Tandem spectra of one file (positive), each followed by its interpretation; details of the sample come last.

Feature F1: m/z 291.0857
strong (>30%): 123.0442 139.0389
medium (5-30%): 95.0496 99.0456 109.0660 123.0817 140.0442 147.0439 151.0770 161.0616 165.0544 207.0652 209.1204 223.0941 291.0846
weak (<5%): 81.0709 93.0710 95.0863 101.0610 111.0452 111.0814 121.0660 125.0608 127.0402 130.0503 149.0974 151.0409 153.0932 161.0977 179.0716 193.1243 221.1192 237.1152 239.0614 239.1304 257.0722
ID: Tentatively epicatechin, Oc1cc(O)c2c(c1)OC(c1ccc(O)c(O)c1)C(O)C2 or a related isomer (C15H14O6, [M+H]+). This scan alone may not settle the call. It comes off at 1.6 min.
Peaks:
- 95.0496: C6H7O+
- 123.0442: C7H7O2+
- 139.0389: C7H7O3+
- 147.0439: C9H7O2+
- 165.0544: C9H9O3+
- 207.0652: C11H11O4+ (C4H4O2 lost)
- 291.0846: C15H15O6+ precursor
Possible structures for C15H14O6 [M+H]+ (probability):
- epicatechin, Oc1cc(O)c2c(c1)OC(c1ccc(O)c(O)c1)C(O)C2: 23%
- none of these: 77%

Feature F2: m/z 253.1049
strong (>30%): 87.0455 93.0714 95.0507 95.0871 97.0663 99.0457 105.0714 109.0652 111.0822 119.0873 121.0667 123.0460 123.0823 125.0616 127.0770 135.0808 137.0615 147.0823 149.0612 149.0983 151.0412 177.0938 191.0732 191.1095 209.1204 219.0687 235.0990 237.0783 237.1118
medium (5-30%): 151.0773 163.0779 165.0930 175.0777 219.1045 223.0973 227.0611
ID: By mass alone: 109.0652 C7H9O+. It comes off at 1.6 min.

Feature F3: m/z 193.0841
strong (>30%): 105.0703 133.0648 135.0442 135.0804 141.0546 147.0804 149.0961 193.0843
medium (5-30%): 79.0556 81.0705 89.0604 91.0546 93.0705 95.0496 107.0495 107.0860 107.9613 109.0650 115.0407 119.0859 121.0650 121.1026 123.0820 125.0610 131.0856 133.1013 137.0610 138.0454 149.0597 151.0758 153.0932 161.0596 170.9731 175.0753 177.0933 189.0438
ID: By mass alone: 151.0758 C9H11O2+, 141.0546 C7H9O3+, 131.0856 C10H11+, 121.0650 C8H9O+, 109.0650 C7H9O+, 107.0860 C8H11+, 95.0496 C6H7O+, 93.0705 C7H9+, 89.0604 C4H9O2+, 81.0705 C6H9+. Commonly read as 89.0604 (polyethylene glycol unit), though other structures fit. It comes off at 1.6 min.

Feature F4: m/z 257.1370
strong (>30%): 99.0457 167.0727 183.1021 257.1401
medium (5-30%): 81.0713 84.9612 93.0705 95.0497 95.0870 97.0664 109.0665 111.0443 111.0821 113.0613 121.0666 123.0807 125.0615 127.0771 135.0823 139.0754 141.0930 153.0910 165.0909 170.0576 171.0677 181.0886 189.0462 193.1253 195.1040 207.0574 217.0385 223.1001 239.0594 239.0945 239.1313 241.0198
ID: Ion formula C13H21O5+; adduct and structure open. This ion alone may not settle the call. Some main peaks are unassigned, so the spectrum may be mixed. It comes off at 1.6 min.

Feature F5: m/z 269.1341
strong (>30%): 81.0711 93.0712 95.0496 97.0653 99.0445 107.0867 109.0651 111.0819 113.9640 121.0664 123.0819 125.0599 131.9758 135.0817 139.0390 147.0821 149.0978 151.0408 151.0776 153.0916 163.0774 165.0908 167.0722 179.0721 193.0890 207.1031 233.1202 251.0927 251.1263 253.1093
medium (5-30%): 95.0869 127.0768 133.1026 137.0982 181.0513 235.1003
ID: By mass alone: 153.0916 C9H13O2+, 109.0651 C7H9O+, 99.0445 C5H7O2+, 97.0653 C6H9O+, 95.0496 C6H7O+. It comes off at 1.6 min.

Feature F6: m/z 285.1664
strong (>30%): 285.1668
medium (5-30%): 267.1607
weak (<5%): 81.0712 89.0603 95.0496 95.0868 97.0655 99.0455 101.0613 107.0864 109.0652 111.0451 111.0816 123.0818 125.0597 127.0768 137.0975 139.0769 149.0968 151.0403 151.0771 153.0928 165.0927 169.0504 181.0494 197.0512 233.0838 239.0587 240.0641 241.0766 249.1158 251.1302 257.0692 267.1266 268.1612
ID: By mass alone: 89.0603 C4H9O2+. Commonly read as 89.0603 (polyethylene glycol unit), though other structures fit. It comes off at 1.6 min.

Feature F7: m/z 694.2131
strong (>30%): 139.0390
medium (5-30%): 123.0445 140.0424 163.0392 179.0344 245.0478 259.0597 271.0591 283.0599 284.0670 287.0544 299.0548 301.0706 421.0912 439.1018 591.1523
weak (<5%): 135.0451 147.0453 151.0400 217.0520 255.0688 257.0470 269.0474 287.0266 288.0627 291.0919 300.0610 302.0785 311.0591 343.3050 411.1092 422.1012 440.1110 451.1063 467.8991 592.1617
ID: Ranked ion formulas (unconfirmed): C35H36NO14+, score 0.51. Under C35H36NO14+: main product ions: 591.1523 C31H27O12+, 439.1018 C23H19O9+, 421.0912 C23H17O8+, 301.0706 C16H13O6+, 299.0548 C16H11O6+, 287.0544 C15H11O6+, 283.0599 C16H11O5+, 259.0597 C14H11O5+, 179.0344 C9H7O4+, 163.0392 C9H7O3+, 139.0390 C7H7O3+, 123.0445 C7H7O2+. It comes off at 1.7 min.

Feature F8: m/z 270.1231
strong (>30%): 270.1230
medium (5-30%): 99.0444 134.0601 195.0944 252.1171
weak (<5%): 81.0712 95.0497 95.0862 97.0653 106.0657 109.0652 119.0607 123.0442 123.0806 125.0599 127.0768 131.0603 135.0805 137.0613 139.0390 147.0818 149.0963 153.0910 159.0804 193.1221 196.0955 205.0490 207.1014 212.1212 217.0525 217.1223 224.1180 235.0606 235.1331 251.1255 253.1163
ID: Losses from the precursor: CH2O2 to 224.1180. By mass alone: 131.0603 C8H7N2+, 125.0599 C7H9O2+, 123.0442 C7H7O2+, 119.0607 C7H7N2+, 109.0652 C7H9O+, 106.0657 C7H8N+, 99.0444 C5H7O2+, 97.0653 C6H9O+, 95.0862 C7H11+, 95.0497 C6H7O+. It comes off at 1.8 min.

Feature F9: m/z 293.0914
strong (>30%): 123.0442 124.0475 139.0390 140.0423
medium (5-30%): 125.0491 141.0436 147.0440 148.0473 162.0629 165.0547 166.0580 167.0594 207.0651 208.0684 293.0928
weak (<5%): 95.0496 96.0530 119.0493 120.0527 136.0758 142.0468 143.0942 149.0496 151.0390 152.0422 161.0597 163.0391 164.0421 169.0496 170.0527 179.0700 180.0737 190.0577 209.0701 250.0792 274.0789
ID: By mass alone: 139.0390 C7H7O3+, 123.0442 C7H7O2+. Ranked ion formulas (unconfirmed): C9H17N4O5S+, score 0.12. It comes off at 1.8 min.

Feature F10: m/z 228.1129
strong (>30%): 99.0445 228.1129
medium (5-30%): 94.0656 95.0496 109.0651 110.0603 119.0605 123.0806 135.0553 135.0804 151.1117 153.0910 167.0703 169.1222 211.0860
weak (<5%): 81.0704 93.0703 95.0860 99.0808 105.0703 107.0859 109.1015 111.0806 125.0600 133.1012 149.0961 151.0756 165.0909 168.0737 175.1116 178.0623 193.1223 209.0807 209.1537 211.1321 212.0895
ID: C13H14N3O+; most likely C13H13N3O as [M+H]+. No structure assigned. It comes off at 1.9 min.
Peaks:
- 81.0704: C6H9+
- 93.0703: C7H9+
- 94.0656: C6H8N+
- 95.0496: C6H7O+
- 95.0860: C7H11+
- 105.0703: C8H9+
- 107.0859: C8H11+
- 109.0651: C7H9O+
- 110.0603: C6H8NO+
- 111.0806: C7H11O+
- 119.0605: C7H7N2+
- 135.0553: C7H7N2O+ (C6H7N lost)
- 211.0860: C13H11N2O+ (NH3 lost)
- 228.1129: C13H14N3O+ precursor

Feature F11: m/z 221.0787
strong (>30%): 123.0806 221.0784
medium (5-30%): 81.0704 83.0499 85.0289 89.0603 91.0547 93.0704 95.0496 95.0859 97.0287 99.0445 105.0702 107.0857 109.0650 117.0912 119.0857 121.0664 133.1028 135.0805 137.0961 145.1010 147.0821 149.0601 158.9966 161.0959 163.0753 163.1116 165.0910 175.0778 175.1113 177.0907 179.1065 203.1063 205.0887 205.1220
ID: C10H14NaO4+; most likely C10H14O4 as [M+Na]+. No structure assigned. It comes off at 1.9 min.
Peaks:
- 81.0704: C6H9+
- 83.0499: C5H7O+
- 85.0289: C4H5O2+
- 89.0603: C4H9O2+
- 91.0547: C7H7+
- 93.0704: C7H9+
- 95.0496: C6H7O+
- 95.0859: C7H11+
- 97.0287: C5H5O2+
- 99.0445: C5H7O2+
- 105.0702: C8H9+
- 107.0857: C8H11+
- 109.0650: C7H9O+
- 117.0912: C6H13O2+
- 119.0857: C9H11+
- 137.0961: C9H13O+ (CHNaO3 lost)
- 149.0601: C9H9O2+ (CH5NaO2 lost)
- 163.0753: C10H11O2+ (H3NaO2 lost)
- 221.0784: C10H14NaO4+ precursor
Possible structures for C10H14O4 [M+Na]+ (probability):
- Guaifenesin, COc1ccccc1OCC(O)CO: 8%
- Stagonolide d, CC1OC(=O)CCC(O)C=CC2OC12: 5%
- none of these: 87%

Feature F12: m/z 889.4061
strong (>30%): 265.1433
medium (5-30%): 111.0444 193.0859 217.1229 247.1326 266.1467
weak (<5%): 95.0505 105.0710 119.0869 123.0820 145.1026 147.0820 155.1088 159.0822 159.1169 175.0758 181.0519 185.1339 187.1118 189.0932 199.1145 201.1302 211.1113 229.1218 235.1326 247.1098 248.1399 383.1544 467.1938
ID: Tentatively dihydrophaseic acid 4-O-glucoside, CC(C=CC1(O)C2(C)COC1(C)CC(OC1OC(CO)C(O)C(O)C1O)C2)=CC(=O)O or a related isomer (C21H32O10, [2M+H]+). This ion alone may not settle the call. It comes off at 2.2 min.
Peaks:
- 111.0444: C6H7O2+
- 175.0758: C11H11O2+
- 193.0859: C11H13O3+
- 217.1229: C14H17O2+
- 247.1326: C15H19O3+
- 265.1433: C15H21O4+

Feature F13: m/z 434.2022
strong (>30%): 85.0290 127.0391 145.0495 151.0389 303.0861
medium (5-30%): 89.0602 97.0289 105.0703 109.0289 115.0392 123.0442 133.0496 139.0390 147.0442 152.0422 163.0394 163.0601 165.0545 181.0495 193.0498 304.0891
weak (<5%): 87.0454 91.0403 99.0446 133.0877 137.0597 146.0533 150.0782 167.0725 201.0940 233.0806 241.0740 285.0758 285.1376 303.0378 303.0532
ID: Tentatively OCC1OC(OC2C(O)COC(OCCc3ccccc3)C2O)C(O)C(O)C1O or a related isomer (C19H28O10, [M+NH4]+). Class: Organooxygen compounds. It comes off at 2.2 min.
Peaks:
- 85.0290: C4H5O2+
- 89.0602: C4H9O2+
- 97.0289: C5H5O2+
- 99.0446: C5H7O2+
- 105.0703: C8H9+
- 109.0289: C6H5O2+
- 115.0392: C5H7O3+
- 123.0442: C7H7O2+
- 127.0391: C6H7O3+
- 133.0496: C5H9O4+
- 137.0597: C8H9O2+
- 139.0390: C7H7O3+
- 145.0495: C6H9O4+
- 147.0442: C9H7O2+
- 151.0389: C8H7O3+
- 163.0394: C9H7O3+
- 163.0601: C6H11O5+
- 165.0545: C9H9O3+
- 181.0495: C9H9O4+
- 193.0498: C10H9O4+
- 233.0806: C13H13O4+
- 303.0861: C16H15O6+

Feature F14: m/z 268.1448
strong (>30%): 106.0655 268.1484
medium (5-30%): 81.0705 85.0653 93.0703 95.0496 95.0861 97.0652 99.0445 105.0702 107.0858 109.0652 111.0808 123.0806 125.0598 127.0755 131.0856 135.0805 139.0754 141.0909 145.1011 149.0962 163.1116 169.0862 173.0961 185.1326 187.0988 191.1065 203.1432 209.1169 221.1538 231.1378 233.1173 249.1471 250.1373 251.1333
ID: By mass alone: 163.1116 C11H15O+, 145.1011 C11H13+, 131.0856 C10H11+, 111.0808 C7H11O+, 109.0652 C7H9O+, 107.0858 C8H11+, 106.0655 C7H8N+, 105.0702 C8H9+, 97.0652 C6H9O+, 95.0861 C7H11+, 95.0496 C6H7O+, 93.0703 C7H9+, 85.0653 C5H9O+, 81.0705 C6H9+. It comes off at 2.2 min.

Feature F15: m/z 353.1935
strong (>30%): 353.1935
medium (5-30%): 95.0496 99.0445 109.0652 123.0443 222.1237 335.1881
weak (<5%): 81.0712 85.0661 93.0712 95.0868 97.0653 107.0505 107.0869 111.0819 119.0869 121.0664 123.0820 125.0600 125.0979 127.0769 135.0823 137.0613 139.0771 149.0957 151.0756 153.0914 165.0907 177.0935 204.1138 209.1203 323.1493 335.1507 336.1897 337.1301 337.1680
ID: By mass alone: 153.0914 C9H13O2+, 125.0600 C7H9O2+, 123.0443 C7H7O2+, 109.0652 C7H9O+, 99.0445 C5H7O2+, 97.0653 C6H9O+, 95.0496 C6H7O+. It comes off at 2.3 min.

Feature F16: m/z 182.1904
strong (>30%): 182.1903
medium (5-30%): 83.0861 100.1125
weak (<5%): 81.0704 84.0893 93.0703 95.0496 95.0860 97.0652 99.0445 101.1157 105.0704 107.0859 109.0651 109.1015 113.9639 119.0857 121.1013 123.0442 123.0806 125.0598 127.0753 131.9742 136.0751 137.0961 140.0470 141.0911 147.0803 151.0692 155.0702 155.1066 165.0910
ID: Ion formula C12H24N+; adduct and structure open. It comes off at 2.5 min.

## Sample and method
Source given for the study: environmental samples
Mass spectrometer: Q Exactive
Study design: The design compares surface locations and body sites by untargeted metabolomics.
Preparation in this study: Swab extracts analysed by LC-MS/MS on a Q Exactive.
Run details: material: car surface swab; area: Driver
Title: MS Human habitat Group 3
Repository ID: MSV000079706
